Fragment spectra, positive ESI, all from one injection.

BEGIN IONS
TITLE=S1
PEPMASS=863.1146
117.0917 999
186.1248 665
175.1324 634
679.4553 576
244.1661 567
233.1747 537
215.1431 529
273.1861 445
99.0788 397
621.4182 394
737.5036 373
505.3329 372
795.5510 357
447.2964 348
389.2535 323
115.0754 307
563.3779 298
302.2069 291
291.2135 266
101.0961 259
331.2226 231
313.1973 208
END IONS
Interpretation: Low-mass fragments fit 115.0754 C6H11O2+, 101.0961 C6H13O+. No formula scored well. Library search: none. RT = 9.1 min

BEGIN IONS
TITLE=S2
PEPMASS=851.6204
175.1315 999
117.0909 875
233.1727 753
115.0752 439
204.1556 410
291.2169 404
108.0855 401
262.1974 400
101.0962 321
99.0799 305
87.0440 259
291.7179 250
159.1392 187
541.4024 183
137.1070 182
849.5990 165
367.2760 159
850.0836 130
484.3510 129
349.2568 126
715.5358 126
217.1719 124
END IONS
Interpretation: Low-mass fragments fit 137.1070 C8H13N2+, 117.0909 C6H13O2+, 115.0752 C6H11O2+, 101.0962 C6H13O+, 87.0440 C4H7O2+. No formula scored well. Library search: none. RT = 9.1 min

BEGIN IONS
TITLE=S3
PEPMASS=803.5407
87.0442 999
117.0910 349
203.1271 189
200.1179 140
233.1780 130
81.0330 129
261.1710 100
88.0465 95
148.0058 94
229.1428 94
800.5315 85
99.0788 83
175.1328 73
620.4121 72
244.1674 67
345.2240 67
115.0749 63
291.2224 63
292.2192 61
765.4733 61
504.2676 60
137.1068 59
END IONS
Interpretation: Ion formula probably C48H76NaO8+. This scan alone may not settle the call. Confidence 0.72. RT = 9.1 min.
Peaks:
  81.0330: C5H5O+
  87.0442: C4H7O2+
  115.0749: C6H11O2+
  117.0910: C6H13O2+
  175.1328: C9H19O3+
  203.1271: C10H19O4+
  229.1428: C12H21O4+
  345.2240: C16H34NaO6+

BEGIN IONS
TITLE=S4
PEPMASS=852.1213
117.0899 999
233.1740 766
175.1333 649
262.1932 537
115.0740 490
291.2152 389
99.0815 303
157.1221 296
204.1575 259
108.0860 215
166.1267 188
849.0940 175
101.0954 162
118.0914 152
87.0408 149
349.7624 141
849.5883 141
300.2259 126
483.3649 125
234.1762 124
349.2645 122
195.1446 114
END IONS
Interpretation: Low-mass fragments fit 157.1221 C9H17O2+. No formula scored well. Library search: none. RT = 9.1 min

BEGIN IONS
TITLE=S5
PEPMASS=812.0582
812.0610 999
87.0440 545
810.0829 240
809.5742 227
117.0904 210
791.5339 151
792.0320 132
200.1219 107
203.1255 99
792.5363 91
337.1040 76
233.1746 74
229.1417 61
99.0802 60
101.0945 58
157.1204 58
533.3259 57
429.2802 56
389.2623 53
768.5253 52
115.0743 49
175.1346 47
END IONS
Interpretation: Low-mass fragments fit 99.0802 C6H11O+, 87.0440 C4H7O2+. No formula scored well. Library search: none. RT = 9.1 min

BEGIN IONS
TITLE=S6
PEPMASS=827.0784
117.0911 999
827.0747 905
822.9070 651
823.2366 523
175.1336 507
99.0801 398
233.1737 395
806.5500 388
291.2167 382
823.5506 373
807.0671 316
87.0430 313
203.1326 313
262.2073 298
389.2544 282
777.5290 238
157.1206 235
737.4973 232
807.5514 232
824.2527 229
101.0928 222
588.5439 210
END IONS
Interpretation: Low-mass fragments fit 117.0911 C6H13O2+, 99.0801 C6H11O+. No formula scored well. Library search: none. RT = 9.0 min

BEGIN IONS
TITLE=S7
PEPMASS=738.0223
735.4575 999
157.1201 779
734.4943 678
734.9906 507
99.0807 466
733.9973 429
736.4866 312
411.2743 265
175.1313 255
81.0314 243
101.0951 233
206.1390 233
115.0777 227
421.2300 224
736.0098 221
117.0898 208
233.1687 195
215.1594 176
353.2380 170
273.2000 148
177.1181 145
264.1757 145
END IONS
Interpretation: Low-mass fragments fit 99.0807 C6H11O+. No formula scored well. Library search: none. RT = 9.1 min

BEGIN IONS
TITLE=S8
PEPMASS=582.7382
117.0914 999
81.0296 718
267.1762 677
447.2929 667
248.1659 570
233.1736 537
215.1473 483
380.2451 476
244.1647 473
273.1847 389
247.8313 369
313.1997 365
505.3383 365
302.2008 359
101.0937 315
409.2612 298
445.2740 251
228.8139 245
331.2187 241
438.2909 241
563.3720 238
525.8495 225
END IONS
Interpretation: Low-mass fragments fit 117.0914 C6H13O2+. No formula scored well. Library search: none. RT = 9.1 min

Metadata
Source: Homo sapiens
MS platform: maXis
Run details: material: feces
Title: Danone fermentation study
Repository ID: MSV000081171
